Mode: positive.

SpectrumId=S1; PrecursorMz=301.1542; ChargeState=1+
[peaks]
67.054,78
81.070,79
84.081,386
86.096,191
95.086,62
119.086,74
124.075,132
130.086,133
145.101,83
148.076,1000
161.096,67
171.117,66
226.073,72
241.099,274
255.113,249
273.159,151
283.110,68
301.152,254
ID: Tentative composition C17H21N2O3+. Estimated probability 0.59. Observed at 212 s.
Annotated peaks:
67.054 = C5H7+
81.070 = C6H9+
84.081 = C5H10N+
86.096 = C5H12N+
95.086 = C7H11+
119.086 = C9H11+
124.075 = C7H10NO+
130.086 = C6H12NO2+
145.101 = C11H13+
148.076 = C9H10NO+
161.096 = C11H13O+
171.117 = C13H15+
255.113 = C15H15N2O2+
273.159 = C16H21N2O2+
301.152 = C17H21N2O3+ precursor

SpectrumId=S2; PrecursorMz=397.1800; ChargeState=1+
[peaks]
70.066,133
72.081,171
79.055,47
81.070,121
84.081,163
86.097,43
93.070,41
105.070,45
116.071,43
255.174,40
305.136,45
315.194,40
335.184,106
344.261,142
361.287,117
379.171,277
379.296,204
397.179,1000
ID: Small ions: 116.071 C5H10NO2+, 105.070 C8H9+, 93.070 C7H9+, 86.097 C5H12N+, 84.081 C5H10N+, 81.070 C6H9+, 79.055 C6H7+, 72.081 C4H10N+, 70.066 C4H8N+. Observed at 214 s.

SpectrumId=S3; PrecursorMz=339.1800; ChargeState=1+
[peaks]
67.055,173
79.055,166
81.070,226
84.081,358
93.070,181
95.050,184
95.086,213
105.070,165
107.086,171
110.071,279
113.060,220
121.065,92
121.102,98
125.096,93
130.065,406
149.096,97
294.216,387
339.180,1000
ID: Small ions: 149.096 C10H13O+, 130.065 C9H8N+, 125.096 C8H13O+, 121.102 C9H13+, 121.065 C8H9O+, 113.060 C6H9O2+, 110.071 C5H8N3+, 107.086 C8H11+, 105.070 C8H9+, 95.086 C7H11+, 95.050 C6H7O+, 93.070 C7H9+, 84.081 C5H10N+, 81.070 C6H9+, 79.055 C6H7+, 67.055 C5H7+. Observed at 214 s.

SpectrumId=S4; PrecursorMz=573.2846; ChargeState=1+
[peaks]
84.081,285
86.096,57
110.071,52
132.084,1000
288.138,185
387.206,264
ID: Small ions: 110.071 C5H8N3+, 86.096 C5H12N+, 84.081 C5H10N+. Observed at 214 s.

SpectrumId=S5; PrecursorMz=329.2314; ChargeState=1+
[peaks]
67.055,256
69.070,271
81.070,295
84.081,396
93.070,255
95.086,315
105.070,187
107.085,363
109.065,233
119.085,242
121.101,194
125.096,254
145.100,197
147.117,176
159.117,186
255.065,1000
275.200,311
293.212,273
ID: Neutral losses: 2 H2O to 293.212, 3 H2O to 275.200. Small ions: 159.117 C12H15+, 147.117 C11H15+, 125.096 C8H13O+, 121.101 C9H13+, 119.085 C9H11+, 109.065 C7H9O+, 107.085 C8H11+, 105.070 C8H9+, 95.086 C7H11+, 93.070 C7H9+, 84.081 C5H10N+, 81.070 C6H9+, 69.070 C5H9+, 67.055 C5H7+. Observed at 214 s.

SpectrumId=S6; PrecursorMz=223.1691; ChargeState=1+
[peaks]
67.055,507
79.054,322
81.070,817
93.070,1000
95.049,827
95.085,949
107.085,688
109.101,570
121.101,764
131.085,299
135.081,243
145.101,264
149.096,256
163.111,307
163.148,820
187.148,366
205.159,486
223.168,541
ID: Neutral losses: H2O to 205.159, 2 H2O to 187.148, C2H4O2 to 163.148. Small ions: 163.148 C12H19+, 149.096 C10H13O+, 135.081 C9H11O+, 121.101 C9H13+, 109.101 C8H13+, 107.085 C8H11+, 95.085 C7H11+, 95.049 C6H7O+, 93.070 C7H9+, 81.070 C6H9+, 79.054 C6H7+, 67.055 C5H7+. Observed at 215 s.

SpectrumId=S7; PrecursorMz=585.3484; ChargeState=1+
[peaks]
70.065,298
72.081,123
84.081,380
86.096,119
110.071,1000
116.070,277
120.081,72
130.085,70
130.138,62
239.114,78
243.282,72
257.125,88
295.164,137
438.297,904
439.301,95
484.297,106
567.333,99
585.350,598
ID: Small ions: 120.081 C8H10N+, 116.070 C5H10NO2+, 110.071 C5H8N3+, 86.096 C5H12N+, 84.081 C5H10N+, 72.081 C4H10N+, 70.065 C4H8N+. Tentative formulas, best first: C28H49N4O9+ (81% of fragment height). Observed at 215 s.

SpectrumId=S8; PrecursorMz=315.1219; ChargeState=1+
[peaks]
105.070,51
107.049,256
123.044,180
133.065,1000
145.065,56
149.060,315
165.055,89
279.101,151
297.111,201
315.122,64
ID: Tentatively 6-Hydroxyenterolactone, O=C1OCC(Cc2cccc(O)c2)C1Cc1cc(O)ccc1O or a related isomer (C18H18O5, [M+H]+). Class: Furanoid lignans. Estimated probability 0.52. Observed at 215 s.
Annotated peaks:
105.070 = C8H9+
107.049 = C7H7O+
123.044 = C7H7O2+
133.065 = C9H9O+
145.065 = C10H9O+
149.060 = C9H9O2+
165.055 = C9H9O3+
279.101 = C18H15O3+
297.111 = C18H17O4+
315.122 = C18H19O5+ precursor
Chance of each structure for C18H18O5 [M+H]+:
5-Hydroxyenterolactone, O=C1OCC(Cc2cccc(O)c2)C1Cc1cc(O)cc(O)c1, p=0.26
4'-Hydroxyenterolactone, O=C1OCC(Cc2ccc(O)c(O)c2)C1Cc1cccc(O)c1, p=0.10
4-Hydroxyenterolactone, O=C1OCC(Cc2cccc(O)c2)C1Cc1ccc(O)c(O)c1, p=0.08
6'-Hydroxyenterolactone, O=C1OCC(Cc2cc(O)ccc2O)C1Cc1cccc(O)c1, p=0.04
6-Hydroxyenterolactone, O=C1OCC(Cc2cccc(O)c2)C1Cc1cc(O)ccc1O, p=0.04
other, p=0.48

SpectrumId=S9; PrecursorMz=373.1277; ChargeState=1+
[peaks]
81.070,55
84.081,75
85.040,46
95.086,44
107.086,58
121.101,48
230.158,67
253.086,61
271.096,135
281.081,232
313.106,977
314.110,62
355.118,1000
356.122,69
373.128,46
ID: Likely formula C20H20O7 ([M+H]+, ion C20H21O7+). Estimated probability 0.85. Observed at 215 s.
Annotated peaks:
81.070 = C6H9+
95.086 = C7H11+
107.086 = C8H11+
121.101 = C9H13+
253.086 = C16H13O3+
271.096 = C16H15O4+
281.081 = C17H13O4+
313.106 = C18H17O5+
355.118 = C20H19O6+
373.128 = C20H21O7+ precursor

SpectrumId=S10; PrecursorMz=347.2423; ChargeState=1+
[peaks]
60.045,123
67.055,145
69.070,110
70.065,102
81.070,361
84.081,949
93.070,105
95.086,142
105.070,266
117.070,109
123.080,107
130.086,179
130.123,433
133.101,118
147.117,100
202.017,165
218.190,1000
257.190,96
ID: Small ions: 147.117 C11H15+, 133.101 C10H13+, 130.123 C7H16NO+, 123.080 C8H11O+, 117.070 C9H9+, 105.070 C8H9+, 95.086 C7H11+, 93.070 C7H9+, 84.081 C5H10N+, 81.070 C6H9+, 70.065 C4H8N+, 69.070 C5H9+, 67.055 C5H7+, 60.045 C2H6NO+. Observed at 215 s.

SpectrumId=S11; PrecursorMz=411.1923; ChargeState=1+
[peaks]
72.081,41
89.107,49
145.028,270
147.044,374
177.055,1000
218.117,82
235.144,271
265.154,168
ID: [M+H]+ of C23H26N2O5, probably COc1cc(C=CC(=O)NCCCCNC(=O)C=Cc2ccc(O)cc2)ccc1O. Class: Cinnamic acids and derivatives. Estimated probability 0.73. Observed at 216 s.
Annotated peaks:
72.081 = C4H10N+
89.107 = C4H13N2+
145.028 = C9H5O2+
147.044 = C9H7O2+ coumaroyl acylium
177.055 = C10H9O3+ feruloyl acylium
218.117 = C13H16NO2+ (piece *CCCCNC(=O)C=Cc1ccc(O)cc1)
235.144 = C13H19N2O2+ (piece *NCCCCNC(=O)C=Cc1ccc(O)cc1)
265.154 = C14H21N2O3+
Chance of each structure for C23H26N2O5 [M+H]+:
COc1cc(C=CC(=O)NCCCCNC(=O)C=Cc2ccc(O)cc2)ccc1O, p=0.73
Coumaroyl feruloylputrescine, COc1cc(C=CC(=O)N(CCCCN)C(=O)C=Cc2ccc(O)cc2)ccc1O, p=0.04
other, p=0.23

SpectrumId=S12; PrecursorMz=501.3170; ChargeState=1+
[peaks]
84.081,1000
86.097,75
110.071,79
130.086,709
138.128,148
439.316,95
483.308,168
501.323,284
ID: Neutral losses: H2O to 483.308. Tentative formulas, best first: C25H45N2O8+ (92% of fragment height); C26H41N6O4+ (100% of fragment height). If right, neutral C25H44N2O8, [M+H]+. Assuming C25H45N2O8+: assigned ions: 483.308 C25H43N2O7+, 439.316 C24H43N2O5+, 138.128 C9H16N+, 130.086 C6H12NO2+, 86.097 C5H12N+, 84.081 C5H10N+. Observed at 216 s.

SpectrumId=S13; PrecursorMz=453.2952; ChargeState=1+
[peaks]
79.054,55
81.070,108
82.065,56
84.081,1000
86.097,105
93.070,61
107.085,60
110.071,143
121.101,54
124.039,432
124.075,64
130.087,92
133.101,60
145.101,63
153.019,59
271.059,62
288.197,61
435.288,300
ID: Tentative composition C24H41N2O6+. A better scan would help confirm this. Estimated probability 0.71. Observed at 217 s.
Annotated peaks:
79.054 = C6H7+
81.070 = C6H9+
82.065 = C5H8N+
84.081 = C5H10N+
86.097 = C5H12N+
93.070 = C7H9+
107.085 = C8H11+
121.101 = C9H13+
124.039 = C6H6NO2+
124.075 = C7H10NO+
130.087 = C6H12NO2+
133.101 = C10H13+
145.101 = C11H13+
153.019 = C7H5O4+

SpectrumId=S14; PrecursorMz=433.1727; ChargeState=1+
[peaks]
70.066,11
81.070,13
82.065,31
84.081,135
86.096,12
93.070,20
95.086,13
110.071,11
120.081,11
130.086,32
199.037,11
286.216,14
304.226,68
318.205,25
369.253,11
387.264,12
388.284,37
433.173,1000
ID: Tentative composition C23H26N2NaO5+. A better scan would help confirm this. Estimated probability 0.69. Observed at 217 s.
Annotated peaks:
70.066 = C4H8N+
81.070 = C6H9+
82.065 = C5H8N+
84.081 = C5H10N+
86.096 = C5H12N+
93.070 = C7H9+
95.086 = C7H11+
120.081 = C8H10N+
130.086 = C6H12NO2+
199.037 = C10H8NaO3+
433.173 = C23H26N2NaO5+ precursor

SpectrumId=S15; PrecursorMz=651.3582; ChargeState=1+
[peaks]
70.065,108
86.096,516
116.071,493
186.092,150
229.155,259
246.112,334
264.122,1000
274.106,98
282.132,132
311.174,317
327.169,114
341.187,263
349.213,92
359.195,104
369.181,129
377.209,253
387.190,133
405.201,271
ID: Likely formula C32H50N4O10 ([M+H]+, ion C32H51N4O10+). Estimated probability 0.86. Observed at 217 s.
Annotated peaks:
70.065 = C4H8N+
86.096 = C5H12N+
116.071 = C5H10NO2+
186.092 = C12H12NO+
229.155 = C11H21N2O3+
246.112 = C14H16NO3+
264.122 = C14H18NO4+
311.174 = C19H23N2O2+
327.169 = C19H23N2O3+
341.187 = C20H25N2O3+
349.213 = C19H29N2O4+
359.195 = C20H27N2O4+
369.181 = C21H25N2O4+
377.209 = C20H29N2O5+
387.190 = C21H27N2O5+
405.201 = C21H29N2O6+

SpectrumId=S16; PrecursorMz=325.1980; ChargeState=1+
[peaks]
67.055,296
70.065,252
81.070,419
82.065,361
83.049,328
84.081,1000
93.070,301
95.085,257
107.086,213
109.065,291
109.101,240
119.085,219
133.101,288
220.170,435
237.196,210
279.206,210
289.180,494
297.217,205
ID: Small ions: 133.101 C10H13+, 119.085 C9H11+, 109.101 C8H13+, 107.086 C8H11+, 95.085 C7H11+, 93.070 C7H9+, 84.081 C5H10N+, 83.049 C5H7O+, 82.065 C5H8N+, 81.070 C6H9+, 70.065 C4H8N+, 67.055 C5H7+. Observed at 218 s.

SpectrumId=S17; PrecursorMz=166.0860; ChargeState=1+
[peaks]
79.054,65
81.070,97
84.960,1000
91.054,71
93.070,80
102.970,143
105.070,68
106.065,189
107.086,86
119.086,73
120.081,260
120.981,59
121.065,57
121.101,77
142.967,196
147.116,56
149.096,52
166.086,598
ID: Likely formula C9H11NO2 ([M+H]+, ion C9H12NO2+). Much of the strong signal is not assigned to this ion. Observed at 218 s.

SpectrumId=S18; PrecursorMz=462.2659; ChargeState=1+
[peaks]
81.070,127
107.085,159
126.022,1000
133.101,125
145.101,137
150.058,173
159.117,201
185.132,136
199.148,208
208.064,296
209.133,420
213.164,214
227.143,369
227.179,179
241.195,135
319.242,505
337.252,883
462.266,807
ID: Tentative composition C26H40NO4S+. Estimated probability 0.64. Observed at 218 s.
Annotated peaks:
81.070 = C6H9+
107.085 = C8H11+
126.022 = C2H8NO3S+
133.101 = C10H13+
145.101 = C11H13+
150.058 = C5H12NO2S+
159.117 = C12H15+
185.132 = C14H17+
199.148 = C15H19+
208.064 = C7H14NO4S+
209.133 = C16H17+
213.164 = C16H21+
227.143 = C16H19O+
227.179 = C17H23+
241.195 = C18H25+
319.242 = C24H31+
337.252 = C24H33O+
462.266 = C26H40NO4S+ precursor

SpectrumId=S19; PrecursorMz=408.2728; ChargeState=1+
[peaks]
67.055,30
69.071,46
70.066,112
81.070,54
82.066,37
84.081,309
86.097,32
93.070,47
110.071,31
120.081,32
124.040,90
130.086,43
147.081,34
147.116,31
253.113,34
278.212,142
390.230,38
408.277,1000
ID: Small ions: 147.116 C11H15+, 130.086 C6H12NO2+, 124.040 C6H6NO2+, 120.081 C8H10N+, 110.071 C5H8N3+, 93.070 C7H9+, 86.097 C5H12N+, 84.081 C5H10N+, 82.066 C5H8N+, 81.070 C6H9+, 70.066 C4H8N+, 69.071 C5H9+, 67.055 C5H7+. Tentative formulas, best first: C23H38NO5+ (84% of fragment height). Observed at 218 s.

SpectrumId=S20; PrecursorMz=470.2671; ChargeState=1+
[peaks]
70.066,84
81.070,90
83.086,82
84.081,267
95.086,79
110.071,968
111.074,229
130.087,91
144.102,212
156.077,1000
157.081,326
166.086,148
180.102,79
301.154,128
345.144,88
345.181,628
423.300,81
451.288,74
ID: Small ions: 156.077 C6H10N3O2+, 130.087 C6H12NO2+, 110.071 C5H8N3+, 95.086 C7H11+, 84.081 C5H10N+, 83.086 C6H11+, 81.070 C6H9+, 70.066 C4H8N+. Observed at 219 s.

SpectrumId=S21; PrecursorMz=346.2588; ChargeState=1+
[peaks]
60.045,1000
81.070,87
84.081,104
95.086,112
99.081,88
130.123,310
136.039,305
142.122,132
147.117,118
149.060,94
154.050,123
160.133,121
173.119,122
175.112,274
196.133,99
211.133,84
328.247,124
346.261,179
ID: Likely formula C18H35NO5 ([M+H]+, ion C18H36NO5+). A better scan would help confirm this. Estimated probability 0.77. Observed at 219 s.
Annotated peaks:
60.045 = C2H6NO+
81.070 = C6H9+
84.081 = C5H10N+
95.086 = C7H11+
99.081 = C6H11O+
130.123 = C7H16NO+
136.039 = C7H6NO2+
142.122 = C8H16NO+
147.117 = C11H15+
149.060 = C9H9O2+
154.050 = C7H8NO3+
160.133 = C8H18NO2+
173.119 = C12H15N+•
175.112 = C12H15O+
328.247 = C18H34NO4+
346.261 = C18H36NO5+ precursor

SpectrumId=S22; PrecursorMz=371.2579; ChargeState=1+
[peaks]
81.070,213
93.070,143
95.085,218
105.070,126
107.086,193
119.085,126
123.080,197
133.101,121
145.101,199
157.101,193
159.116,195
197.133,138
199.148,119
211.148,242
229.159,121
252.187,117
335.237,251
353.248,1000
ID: Neutral losses: H2O to 353.248, 2 H2O to 335.237. Small ions: 159.116 C12H15+, 157.101 C12H13+, 145.101 C11H13+, 133.101 C10H13+, 123.080 C8H11O+, 119.085 C9H11+, 107.086 C8H11+, 105.070 C8H9+, 95.085 C7H11+, 93.070 C7H9+, 81.070 C6H9+. Observed at 220 s.

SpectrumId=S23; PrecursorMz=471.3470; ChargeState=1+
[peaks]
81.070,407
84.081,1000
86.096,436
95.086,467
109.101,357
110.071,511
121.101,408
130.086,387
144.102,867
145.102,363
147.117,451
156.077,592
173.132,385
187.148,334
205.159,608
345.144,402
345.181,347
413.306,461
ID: Small ions: 173.132 C13H17+, 156.077 C6H10N3O2+, 147.117 C11H15+, 145.102 C11H13+, 144.102 C7H14NO2+, 130.086 C6H12NO2+, 121.101 C9H13+, 110.071 C5H8N3+, 109.101 C8H13+, 95.086 C7H11+, 86.096 C5H12N+, 84.081 C5H10N+, 81.070 C6H9+. Observed at 221 s.

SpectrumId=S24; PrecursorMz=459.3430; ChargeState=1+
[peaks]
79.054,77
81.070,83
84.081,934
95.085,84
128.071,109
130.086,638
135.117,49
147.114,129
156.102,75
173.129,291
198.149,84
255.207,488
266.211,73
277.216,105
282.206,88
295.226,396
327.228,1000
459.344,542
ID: Likely formula C24H46N2O6 ([M+H]+, ion C24H47N2O6+). Class: Carboxylic acids and derivatives. Estimated probability 0.74. Observed at 221 s.
Annotated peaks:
79.054 = C6H7+
81.070 = C6H9+
84.081 = C5H10N+
95.085 = C7H11+
128.071 = C6H10NO2+
130.086 = C6H12NO2+
135.117 = C10H15+
147.114 = C6H15N2O2+
156.102 = C8H14NO2+
173.129 = C8H17N2O2+
198.149 = C11H20NO2+
255.207 = C14H27N2O2+
266.211 = C16H28NO2+
282.206 = C16H28NO3+
295.226 = C18H31O3+
327.228 = C17H31N2O4+
459.344 = C24H47N2O6+ precursor

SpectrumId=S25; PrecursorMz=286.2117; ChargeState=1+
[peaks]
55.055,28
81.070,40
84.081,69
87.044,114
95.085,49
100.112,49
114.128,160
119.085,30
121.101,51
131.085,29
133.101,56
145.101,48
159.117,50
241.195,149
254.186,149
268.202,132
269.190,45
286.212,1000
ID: Neutral losses: H2O to 268.202, CH4O to 254.186. Small ions: 121.101 C9H13+, 114.128 C7H16N+, 100.112 C6H14N+, 95.085 C7H11+, 87.044 C4H7O2+, 84.081 C5H10N+, 81.070 C6H9+, 55.055 C4H7+. Observed at 222 s.

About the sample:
Organism or sample type: Mus musculus
Acquired on: Q Exactive
Study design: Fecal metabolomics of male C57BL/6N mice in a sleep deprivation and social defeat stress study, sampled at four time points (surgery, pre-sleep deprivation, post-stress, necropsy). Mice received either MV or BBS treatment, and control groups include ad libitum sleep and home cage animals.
Extract: methanol-water (1:1)
Sleep: sleep deprivation
Time: post stress
Latitude and longitude as deposited: 42.06 N, 87.67 W
Method: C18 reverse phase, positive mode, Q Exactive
Strain: C57BL/6N
Material: stool
Treatment: BBS (control)
Data set: ONR Primary - Stool
